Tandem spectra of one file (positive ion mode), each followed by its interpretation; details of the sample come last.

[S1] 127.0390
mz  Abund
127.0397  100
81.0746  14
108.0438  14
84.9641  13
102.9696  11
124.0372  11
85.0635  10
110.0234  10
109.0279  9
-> Best ion formula, uncertain: C6H7O3+. Eluted at 0.6 min.

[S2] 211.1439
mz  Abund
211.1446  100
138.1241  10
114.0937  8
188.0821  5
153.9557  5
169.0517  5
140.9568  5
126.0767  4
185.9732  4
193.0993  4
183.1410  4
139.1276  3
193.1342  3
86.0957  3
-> Ion C11H19N2O2+, likely [M+H]+ of C11H18N2O2; structure open. Eluted at 1.1 min.

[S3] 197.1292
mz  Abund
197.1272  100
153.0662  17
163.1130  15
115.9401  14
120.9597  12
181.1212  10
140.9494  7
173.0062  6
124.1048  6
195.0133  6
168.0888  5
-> Best ion formula, uncertain: C10H17N2O2+. A better scan would help confirm this. Eluted at 1.2 min.

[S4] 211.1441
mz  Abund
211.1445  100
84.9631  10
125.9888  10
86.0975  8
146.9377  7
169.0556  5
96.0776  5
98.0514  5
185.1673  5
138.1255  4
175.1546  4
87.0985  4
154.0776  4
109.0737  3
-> Best ion formula, uncertain: C11H19N2O2+. A better scan would help confirm this. Eluted at 1.7 min.

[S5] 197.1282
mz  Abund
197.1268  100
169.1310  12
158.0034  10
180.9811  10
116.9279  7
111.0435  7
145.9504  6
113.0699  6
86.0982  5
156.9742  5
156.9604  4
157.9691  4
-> Best ion formula, uncertain: C10H17N2O2+. Eluted at 1.7 min.

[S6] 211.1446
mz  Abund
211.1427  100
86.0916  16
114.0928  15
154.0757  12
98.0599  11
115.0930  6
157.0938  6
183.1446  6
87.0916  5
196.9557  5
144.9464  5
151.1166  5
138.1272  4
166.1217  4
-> Ion formula C11H19N2O2+; adduct and structure open. Eluted at 2.2 min.

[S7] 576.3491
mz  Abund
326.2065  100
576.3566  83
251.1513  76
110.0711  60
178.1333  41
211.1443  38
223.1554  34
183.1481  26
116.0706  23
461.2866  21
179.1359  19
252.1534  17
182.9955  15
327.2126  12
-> Low-mass fragments fit 116.0706 C5H10NO2+. No confident formula. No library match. Eluted at 2.5 min.

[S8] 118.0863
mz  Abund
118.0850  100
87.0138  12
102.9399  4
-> Best ion formula, uncertain: C5H12NO2+. A better scan would help confirm this. Eluted at 2.5 min.

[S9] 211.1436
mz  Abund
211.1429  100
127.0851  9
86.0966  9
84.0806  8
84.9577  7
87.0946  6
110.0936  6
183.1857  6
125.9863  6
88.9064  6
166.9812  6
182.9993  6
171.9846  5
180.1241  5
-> Ion C11H19N2O2+, likely [M+H]+ of C11H18N2O2; structure open. Eluted at 2.6 min.

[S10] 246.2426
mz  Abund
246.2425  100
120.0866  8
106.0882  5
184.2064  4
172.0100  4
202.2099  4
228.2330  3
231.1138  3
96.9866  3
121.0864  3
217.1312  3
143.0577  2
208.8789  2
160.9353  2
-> Best ion formula, uncertain: C14H32NO2+. Eluted at 3.0 min.

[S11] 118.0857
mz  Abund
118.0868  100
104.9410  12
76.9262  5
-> Best ion formula, uncertain: C5H12NO2+. A better scan would help confirm this. Eluted at 3.2 min.

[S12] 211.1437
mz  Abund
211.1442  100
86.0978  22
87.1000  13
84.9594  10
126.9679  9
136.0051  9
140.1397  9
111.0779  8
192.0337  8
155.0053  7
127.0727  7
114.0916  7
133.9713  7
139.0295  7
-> Ion C11H19N2O2+, likely [M+H]+ of C11H18N2O2; structure open. Eluted at 3.3 min.

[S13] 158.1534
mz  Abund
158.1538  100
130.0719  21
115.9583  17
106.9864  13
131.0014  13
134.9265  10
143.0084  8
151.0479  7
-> Best ion formula, uncertain: C9H20NO+. A better scan would help confirm this. Eluted at 3.4 min.

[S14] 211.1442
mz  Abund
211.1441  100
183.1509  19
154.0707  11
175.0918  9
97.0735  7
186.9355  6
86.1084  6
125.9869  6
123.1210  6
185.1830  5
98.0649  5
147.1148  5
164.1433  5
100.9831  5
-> Best ion formula, uncertain: C11H19N2O2+. Eluted at 3.8 min.

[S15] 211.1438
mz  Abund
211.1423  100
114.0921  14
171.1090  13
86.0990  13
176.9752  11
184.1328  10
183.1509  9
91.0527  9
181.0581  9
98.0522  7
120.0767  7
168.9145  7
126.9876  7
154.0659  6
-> Ion C11H19N2O2+, likely [M+H]+ of C11H18N2O2; structure open. Eluted at 4.3 min.

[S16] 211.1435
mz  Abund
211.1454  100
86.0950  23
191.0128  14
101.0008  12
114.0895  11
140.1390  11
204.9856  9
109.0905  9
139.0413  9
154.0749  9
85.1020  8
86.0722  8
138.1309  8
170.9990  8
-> Low-mass fragments fit 86.0950 C5H12N+, 85.1020 C6H13+. No confident formula. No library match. Eluted at 4.9 min.

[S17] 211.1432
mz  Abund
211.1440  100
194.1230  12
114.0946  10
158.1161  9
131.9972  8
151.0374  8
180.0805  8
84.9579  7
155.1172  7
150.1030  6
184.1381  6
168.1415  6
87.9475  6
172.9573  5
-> Ion formula C11H19N2O2+; adduct and structure open. A better scan would help confirm this. Eluted at 5.4 min.

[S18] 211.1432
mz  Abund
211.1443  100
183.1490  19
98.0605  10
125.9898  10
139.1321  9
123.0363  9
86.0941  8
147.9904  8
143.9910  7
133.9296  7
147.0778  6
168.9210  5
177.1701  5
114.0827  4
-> Ion C11H19N2O2+, likely [M+H]+ of C11H18N2O2; structure open. Eluted at 5.9 min.

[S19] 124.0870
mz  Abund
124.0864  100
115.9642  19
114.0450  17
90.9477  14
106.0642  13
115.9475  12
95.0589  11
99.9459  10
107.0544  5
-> Best ion formula, uncertain: C6H10N3+. A better scan would help confirm this. Eluted at 6.4 min.

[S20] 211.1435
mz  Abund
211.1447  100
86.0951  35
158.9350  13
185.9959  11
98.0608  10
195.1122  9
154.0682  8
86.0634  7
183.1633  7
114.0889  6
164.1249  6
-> Best ion formula, uncertain: C11H19N2O2+. Eluted at 6.5 min.

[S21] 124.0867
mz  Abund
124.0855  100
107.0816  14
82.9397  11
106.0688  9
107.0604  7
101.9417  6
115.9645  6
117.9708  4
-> Best ion formula, uncertain: C6H10N3+. A better scan would help confirm this. Eluted at 6.9 min.

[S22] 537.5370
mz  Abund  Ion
282.2795  100  C18H36NO+
299.3062  30  C18H39N2O+
281.2976  24
283.2846  18
537.5351  16  C34H69N2O2+ precursor
300.3123  6
284.2846  3
279.7993  2
-> [M+H]+ of C34H68N2O2; a weak lead is N-[2-(hexadecanoylamino)ethyl]hexadecanamide, CCCCCCCCCCCCCCCC(=O)NCCNC(=O)CCCCCCCCCCCCCCC or something close to it. Eluted at 7.5 min.
Chance of each structure for C34H68N2O2 [M+H]+: 0.68 N-[2-(hexadecanoylamino)ethyl]hexadecanamide, CCCCCCCCCCCCCCCC(=O)NCCNC(=O)CCCCCCCCCCCCCCC | 0.32 not listed

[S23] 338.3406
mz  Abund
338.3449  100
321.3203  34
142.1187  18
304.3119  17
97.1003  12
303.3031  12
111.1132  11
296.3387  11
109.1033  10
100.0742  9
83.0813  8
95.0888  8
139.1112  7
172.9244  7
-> Mass differences fit H2O + NH3 to 303.3031. Low-mass fragments fit 97.1003 C7H13+. No confident formula. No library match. Eluted at 7.8 min.

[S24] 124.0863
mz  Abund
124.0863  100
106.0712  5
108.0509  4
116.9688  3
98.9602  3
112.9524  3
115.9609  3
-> Best ion formula, uncertain: C6H10N3+. Eluted at 7.8 min.

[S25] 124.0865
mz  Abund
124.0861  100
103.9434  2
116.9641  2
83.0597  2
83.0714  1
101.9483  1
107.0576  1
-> Best ion formula, uncertain: C6H10N3+. Eluted at 8.2 min.

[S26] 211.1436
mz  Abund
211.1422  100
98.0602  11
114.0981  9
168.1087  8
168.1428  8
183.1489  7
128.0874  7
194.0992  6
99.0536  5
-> Ion C11H19N2O2+, likely [M+H]+ of C11H18N2O2; structure open. Eluted at 8.6 min.

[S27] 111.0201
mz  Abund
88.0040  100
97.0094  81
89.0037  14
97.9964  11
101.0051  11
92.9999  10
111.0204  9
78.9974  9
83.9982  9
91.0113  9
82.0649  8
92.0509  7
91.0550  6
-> Best ion formula, uncertain: C2H8O3P+. A better scan would help confirm this. Much of the strong signal is not assigned to this ion. Eluted at 8.9 min.

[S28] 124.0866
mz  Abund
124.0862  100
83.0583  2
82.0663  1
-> Ion formula C6H10N3+; adduct and structure open. A better scan would help confirm this. Eluted at 9.1 min.

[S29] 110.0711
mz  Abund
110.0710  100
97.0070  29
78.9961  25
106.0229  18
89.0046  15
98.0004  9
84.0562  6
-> Ion formula C5H8N3+; adduct and structure open. A better scan would help confirm this. Eluted at 9.1 min.

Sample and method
Study organism: Homo sapiens
MS platform: maXis
Preparation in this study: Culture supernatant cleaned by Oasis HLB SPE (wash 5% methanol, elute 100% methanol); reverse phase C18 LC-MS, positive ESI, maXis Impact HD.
Setting: aerobic
Medium: reinforced clostridial medium
Extract: SPE, 100% methanol elution
Strain: Escherichia coli MS 69-1
Material: culture supernatant
Method: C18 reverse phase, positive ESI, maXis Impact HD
Title: HMP cultures full set
